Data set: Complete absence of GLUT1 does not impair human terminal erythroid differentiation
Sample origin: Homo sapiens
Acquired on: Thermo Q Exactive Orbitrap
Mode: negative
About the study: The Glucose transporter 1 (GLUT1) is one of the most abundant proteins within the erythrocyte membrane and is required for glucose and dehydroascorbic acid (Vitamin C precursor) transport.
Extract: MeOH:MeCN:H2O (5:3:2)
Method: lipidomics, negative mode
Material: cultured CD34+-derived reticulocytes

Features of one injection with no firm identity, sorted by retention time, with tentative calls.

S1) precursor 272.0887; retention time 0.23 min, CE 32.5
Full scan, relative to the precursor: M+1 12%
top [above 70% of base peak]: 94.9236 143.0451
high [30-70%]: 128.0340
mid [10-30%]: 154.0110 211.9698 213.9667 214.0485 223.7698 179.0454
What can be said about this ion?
The ion is C10H14N3O6-. A better scan would help confirm this. (p = 0.98).
Annotated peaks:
  m/z 128.0340 C5H6NO3-
  m/z 143.0451 C5H7N2O3-
  m/z 179.0454 C8H7N2O3-
  m/z 214.0485 C9H10O6-•

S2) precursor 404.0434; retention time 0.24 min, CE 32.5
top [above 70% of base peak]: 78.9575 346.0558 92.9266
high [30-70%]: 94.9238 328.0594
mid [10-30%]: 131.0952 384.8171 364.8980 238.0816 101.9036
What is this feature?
Reads as inorganic or metal-containing ion. (p = 0.65)

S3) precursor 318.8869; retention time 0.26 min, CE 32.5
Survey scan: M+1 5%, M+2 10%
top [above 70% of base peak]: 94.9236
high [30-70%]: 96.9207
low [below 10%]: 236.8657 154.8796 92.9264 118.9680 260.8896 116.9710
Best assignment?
Reads as inorganic or metal-containing ion. (p = 0.80)
